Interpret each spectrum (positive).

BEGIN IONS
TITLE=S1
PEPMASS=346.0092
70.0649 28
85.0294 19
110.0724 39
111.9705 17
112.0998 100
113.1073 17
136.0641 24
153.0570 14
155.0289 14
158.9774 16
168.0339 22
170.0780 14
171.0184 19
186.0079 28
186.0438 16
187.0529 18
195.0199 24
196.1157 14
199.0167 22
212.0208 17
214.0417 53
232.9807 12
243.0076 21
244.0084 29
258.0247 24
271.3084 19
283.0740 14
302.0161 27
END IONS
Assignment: Fragments with one fitting formula: 113.1073 C6H13N2+, 70.0649 C4H8N+.

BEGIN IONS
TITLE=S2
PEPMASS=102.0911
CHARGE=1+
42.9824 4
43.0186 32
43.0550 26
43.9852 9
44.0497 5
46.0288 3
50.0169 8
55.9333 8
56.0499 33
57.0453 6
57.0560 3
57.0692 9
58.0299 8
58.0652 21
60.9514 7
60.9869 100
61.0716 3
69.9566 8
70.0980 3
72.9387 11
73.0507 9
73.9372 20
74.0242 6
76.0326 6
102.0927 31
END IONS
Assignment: Neutral losses: C2H6O to 56.0499, C3H9N to 43.0186. Fragments with one fitting formula: 58.0652 C3H8N+, 56.0499 C3H6N+, 44.0497 C2H6N+.

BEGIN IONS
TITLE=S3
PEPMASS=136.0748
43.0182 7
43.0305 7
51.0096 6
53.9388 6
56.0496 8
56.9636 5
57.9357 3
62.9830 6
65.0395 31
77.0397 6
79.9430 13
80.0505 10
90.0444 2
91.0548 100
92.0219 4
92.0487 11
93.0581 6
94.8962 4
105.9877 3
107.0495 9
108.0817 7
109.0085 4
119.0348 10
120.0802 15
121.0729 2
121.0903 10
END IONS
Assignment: Fragments with one fitting formula: 120.0802 C8H10N+, 56.0496 C3H6N+, 43.0182 C2H3O+.

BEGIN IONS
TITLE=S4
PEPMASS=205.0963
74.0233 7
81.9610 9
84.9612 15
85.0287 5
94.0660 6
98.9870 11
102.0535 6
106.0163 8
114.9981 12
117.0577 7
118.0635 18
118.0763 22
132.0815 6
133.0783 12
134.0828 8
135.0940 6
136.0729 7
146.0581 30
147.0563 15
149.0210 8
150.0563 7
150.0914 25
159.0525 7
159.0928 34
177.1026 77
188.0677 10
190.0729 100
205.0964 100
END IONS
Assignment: Fragments with one fitting formula: 150.0914 C9H12NO+, 85.0287 C4H5O2+, 74.0233 C2H4NO2+.

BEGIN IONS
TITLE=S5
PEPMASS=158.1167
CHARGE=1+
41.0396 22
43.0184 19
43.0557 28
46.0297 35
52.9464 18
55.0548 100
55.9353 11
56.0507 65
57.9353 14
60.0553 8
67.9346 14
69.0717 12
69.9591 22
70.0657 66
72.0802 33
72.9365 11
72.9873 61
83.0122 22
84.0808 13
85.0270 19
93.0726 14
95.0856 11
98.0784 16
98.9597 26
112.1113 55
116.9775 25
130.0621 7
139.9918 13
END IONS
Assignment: Neutral losses: CH2O2 to 112.1113. Fragments with one fitting formula: 95.0856 C7H11+, 84.0808 C5H10N+, 72.0802 C4H10N+.

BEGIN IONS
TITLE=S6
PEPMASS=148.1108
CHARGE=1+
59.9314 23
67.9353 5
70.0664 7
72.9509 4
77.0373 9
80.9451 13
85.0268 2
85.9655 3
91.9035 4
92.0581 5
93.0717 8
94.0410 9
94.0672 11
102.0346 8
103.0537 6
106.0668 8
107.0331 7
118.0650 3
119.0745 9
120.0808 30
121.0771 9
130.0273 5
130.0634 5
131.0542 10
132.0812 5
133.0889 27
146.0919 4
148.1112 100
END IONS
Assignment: Neutral losses: C2H7N to 103.0537. Fragments with one fitting formula: 120.0808 C8H10N+, 118.0650 C8H8N+, 103.0537 C8H7+.

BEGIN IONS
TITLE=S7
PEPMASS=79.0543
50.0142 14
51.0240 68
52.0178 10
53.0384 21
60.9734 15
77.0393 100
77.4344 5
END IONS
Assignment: Best ion formula, uncertain: C6H7+. This spectrum alone may not be enough to confirm it.

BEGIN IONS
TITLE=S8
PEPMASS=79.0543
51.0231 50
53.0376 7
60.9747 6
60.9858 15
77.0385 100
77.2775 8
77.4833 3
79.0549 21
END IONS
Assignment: Best ion formula, uncertain: C6H7+.

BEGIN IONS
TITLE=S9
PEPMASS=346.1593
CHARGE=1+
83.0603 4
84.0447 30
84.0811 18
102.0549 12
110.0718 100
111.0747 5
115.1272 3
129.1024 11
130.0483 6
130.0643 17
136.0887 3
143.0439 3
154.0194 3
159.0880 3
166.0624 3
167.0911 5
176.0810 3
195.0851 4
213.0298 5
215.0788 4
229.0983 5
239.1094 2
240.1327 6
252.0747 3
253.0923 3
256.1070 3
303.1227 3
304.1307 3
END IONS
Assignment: Fragments with one fitting formula: 129.1024 C6H13N2O+, 102.0549 C4H8NO2+, 84.0811 C5H10N+, 84.0447 C4H6NO+.

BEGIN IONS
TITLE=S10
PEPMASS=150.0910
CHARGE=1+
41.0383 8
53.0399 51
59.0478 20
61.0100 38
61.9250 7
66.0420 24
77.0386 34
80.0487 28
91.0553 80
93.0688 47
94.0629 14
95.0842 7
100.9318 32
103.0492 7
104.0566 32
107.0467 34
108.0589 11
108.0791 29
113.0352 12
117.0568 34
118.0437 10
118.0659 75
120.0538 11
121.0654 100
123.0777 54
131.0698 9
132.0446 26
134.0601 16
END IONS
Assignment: Best ion formula, uncertain: C9H12NO+.

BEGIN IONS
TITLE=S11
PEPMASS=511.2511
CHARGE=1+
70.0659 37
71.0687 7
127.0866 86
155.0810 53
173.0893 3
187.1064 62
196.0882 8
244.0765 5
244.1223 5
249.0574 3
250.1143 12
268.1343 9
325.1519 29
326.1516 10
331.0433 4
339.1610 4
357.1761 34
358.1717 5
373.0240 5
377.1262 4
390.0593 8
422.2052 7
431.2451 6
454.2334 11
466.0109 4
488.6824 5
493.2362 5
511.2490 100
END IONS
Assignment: [M+H]+ of C22H34N6O8; a weak lead is CC(NC(=O)C1CCCN1C(=O)CNC(=O)C1CC(O)CN1C(=O)C1CCCN1C(=O)CN)C(=O)O or something close to it. Likely class: Polypeptides. Confidence 0.61.
Peak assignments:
511.2490 precursor
358.1717 C14H24N5O6+
357.1761 C15H25N4O6+
339.1610 C10H23N6O7+
325.1519 C16H23NO6+•
250.1143 C7H16N5O5+
244.0765 C5H14N3O8+
155.0810 C7H11N2O2+
127.0866 C6H11N2O+
70.0659 C4H8N+
Possible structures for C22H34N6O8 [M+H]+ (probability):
CC(NC(=O)C1CCCN1C(=O)CNC(=O)C1CC(O)CN1C(=O)C1CCCN1C(=O)CN)C(=O)O, p=61%
something else, p=39%

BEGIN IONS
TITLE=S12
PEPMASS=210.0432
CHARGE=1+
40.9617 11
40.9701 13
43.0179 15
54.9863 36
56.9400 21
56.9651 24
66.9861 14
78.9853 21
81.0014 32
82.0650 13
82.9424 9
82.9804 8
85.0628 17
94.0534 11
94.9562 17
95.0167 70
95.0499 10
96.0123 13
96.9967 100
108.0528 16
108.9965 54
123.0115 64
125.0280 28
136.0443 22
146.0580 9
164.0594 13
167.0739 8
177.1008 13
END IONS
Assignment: Neutral losses: C5H7NO3 to 81.0014. Fragments with one fitting formula: 82.0650 C5H8N+, 43.0179 C2H3O+.

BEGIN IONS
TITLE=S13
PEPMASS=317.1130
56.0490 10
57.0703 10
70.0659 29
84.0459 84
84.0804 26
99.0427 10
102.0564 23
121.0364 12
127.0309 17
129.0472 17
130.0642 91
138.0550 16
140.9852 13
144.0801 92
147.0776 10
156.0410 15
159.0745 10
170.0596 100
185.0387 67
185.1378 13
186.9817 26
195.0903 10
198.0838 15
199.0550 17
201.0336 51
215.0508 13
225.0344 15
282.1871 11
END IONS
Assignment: Best ion formula, uncertain: C16H17N2O5+. Confidence 0.61.
Peak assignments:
170.0596 C11H8NO+
156.0410 C7H8O4+•
144.0801 C10H10N+
138.0550 C7H8NO2+
130.0642 C9H8N+
84.0804 C5H10N+
70.0659 C4H8N+
57.0703 C4H9+
56.0490 C3H6N+
Possible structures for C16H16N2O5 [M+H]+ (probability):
CC1(C)OC(=O)C(C(c2ccccc2)C(C#N)C(N)=O)=C(O)O1, p=15%
2-(naphthalen-1-ylcarbamoylamino)pentanedioic acid, O=C(O)CCC(NC(=O)Nc1cccc2ccccc12)C(=O)O, p=3%
something else, p=82%

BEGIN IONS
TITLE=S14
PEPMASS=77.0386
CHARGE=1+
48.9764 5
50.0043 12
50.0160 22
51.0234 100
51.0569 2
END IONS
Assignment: Best ion formula, uncertain: C6H5+. This spectrum alone may not be enough to confirm it. Confidence 0.73.
Peak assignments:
51.0234 C4H3+
50.0160 C4H2+•

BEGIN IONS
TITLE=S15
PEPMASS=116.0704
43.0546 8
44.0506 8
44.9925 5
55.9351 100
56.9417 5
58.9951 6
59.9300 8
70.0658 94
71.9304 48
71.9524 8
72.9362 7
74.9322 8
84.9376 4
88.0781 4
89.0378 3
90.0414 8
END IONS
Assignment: Composition C5H10NO2+; not identified further. Much of the strong signal is not assigned to this ion.

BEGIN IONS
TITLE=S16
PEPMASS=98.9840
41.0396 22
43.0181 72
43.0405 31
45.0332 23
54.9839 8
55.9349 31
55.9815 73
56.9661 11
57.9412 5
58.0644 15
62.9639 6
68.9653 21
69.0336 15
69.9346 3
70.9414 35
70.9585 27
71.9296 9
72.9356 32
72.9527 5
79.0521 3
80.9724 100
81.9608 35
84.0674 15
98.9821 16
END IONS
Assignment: Reads as inorganic or metal-containing ion. Confidence 0.65.

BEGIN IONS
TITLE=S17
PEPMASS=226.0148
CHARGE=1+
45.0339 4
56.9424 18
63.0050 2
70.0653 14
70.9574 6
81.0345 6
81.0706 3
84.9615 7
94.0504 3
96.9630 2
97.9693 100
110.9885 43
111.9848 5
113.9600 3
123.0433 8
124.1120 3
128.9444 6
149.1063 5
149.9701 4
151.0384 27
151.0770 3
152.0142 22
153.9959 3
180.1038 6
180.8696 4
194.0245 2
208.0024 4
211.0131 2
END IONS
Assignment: Reads as inorganic or metal-containing ion. Confidence 0.80.

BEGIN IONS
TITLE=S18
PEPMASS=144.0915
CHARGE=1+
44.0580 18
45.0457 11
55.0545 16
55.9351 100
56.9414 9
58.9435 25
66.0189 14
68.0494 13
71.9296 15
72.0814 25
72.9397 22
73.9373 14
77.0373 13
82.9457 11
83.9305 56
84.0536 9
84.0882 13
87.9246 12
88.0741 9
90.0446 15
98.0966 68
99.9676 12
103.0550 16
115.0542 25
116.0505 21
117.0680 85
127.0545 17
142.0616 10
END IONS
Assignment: Fragments with one fitting formula: 115.0542 C9H7+, 98.0966 C6H12N+.

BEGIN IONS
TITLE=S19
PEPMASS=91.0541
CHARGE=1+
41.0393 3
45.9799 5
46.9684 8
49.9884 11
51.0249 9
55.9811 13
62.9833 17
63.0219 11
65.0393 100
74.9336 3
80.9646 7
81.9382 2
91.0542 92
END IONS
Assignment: Best ion formula, uncertain: C7H7+. This spectrum alone may not be enough to confirm it. Confidence 0.83.
Peak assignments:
91.0542 precursor
65.0393 C5H5+
63.0219 C5H3+

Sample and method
Organism: Homo sapiens
MS platform: 6545 Q-TOF LC/MS
Data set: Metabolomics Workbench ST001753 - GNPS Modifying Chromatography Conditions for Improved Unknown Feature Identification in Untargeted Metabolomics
Keywords: GNPS
